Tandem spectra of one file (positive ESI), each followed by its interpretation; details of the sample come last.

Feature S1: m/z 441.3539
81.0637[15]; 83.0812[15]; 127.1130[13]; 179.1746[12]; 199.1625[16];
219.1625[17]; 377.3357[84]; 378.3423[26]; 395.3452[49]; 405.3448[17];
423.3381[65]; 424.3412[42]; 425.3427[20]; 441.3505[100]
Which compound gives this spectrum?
Losses from the precursor: CH2O2 + H2O to 377.3357. Low-mass fragments fit 127.1130 C8H15O+. Formula: undetermined. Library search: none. RT = 121 s

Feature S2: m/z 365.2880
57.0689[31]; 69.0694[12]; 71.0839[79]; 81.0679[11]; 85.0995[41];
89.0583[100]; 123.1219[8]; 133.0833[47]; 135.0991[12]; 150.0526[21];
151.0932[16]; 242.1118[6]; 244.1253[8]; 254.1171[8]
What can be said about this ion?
Likely formula C19H40O6 ([M+H]+, ion C19H41O6+). Class: Organooxygen compounds. A better scan would help confirm this. Estimated probability 0.83. RT = 136 s.
Structure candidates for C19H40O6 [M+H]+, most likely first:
0.35 3,6,9,12,15-Pentaoxatetracosan-1-ol, CCCCCCCCCOCCOCCOCCOCCOCCO
0.03 CCCCCC(C)CCOCCOCCOCCOCCOCCO
0.62 none of these
Annotated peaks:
89.0583 C4H9O2+
85.0995 C6H13+
71.0839 C5H11+
69.0694 C5H9+
57.0689 C4H9+

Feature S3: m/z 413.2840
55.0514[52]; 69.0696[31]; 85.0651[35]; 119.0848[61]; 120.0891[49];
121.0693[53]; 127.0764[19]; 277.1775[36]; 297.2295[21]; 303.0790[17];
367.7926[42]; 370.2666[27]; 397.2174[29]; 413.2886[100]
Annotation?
Low-mass fragments fit 127.0764 C7H11O2+, 69.0696 C5H9+. Formula: undetermined. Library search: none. RT = 167 s

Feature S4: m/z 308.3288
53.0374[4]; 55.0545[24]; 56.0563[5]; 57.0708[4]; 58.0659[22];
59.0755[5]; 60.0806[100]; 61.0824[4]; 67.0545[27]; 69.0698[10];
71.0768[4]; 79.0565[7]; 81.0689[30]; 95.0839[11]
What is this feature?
Ion formula probably C21H42N+. Estimated probability 0.81. RT = 168 s.
Structure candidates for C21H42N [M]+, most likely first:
0.30 trimethyl-[(9Z,12Z)-octadeca-9,12-dienyl]azanium, CCCCCC=CCC=CCCCCCCCC[N+](C)(C)C
0.70 none of these
Annotated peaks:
95.0839 C7H11+
81.0689 C6H9+
69.0698 C5H9+
67.0545 C5H7+
60.0806 C3H10N+
58.0659 C3H8N+
55.0545 C4H7+
53.0374 C4H5+

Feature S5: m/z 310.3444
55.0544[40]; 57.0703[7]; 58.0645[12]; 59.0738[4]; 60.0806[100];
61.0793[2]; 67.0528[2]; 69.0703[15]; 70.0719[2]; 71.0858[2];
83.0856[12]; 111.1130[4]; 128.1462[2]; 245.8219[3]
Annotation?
[M]+ of C21H44N; a weak lead is Oleyltrimethylammonium, CCCCCCCCC=CCCCCCCCC[N+](C)(C)C or something close to it. Class: Organonitrogen compounds. Estimated probability 0.59. RT = 190 s.
Structure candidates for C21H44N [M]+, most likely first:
0.59 Oleyltrimethylammonium, CCCCCCCCC=CCCCCCCCC[N+](C)(C)C
0.41 none of these
Annotated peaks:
83.0856 C6H11+
69.0703 C5H9+
60.0806 C3H10N+
58.0645 C3H8N+
57.0703 C4H9+
55.0544 C4H7+

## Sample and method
Organism: Antarctic bacteria
Acquired on: Agilent QTOF
Project: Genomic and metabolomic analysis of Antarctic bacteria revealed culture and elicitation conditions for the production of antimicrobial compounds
Keywords: Metabolome, Antarctic, Bacteria
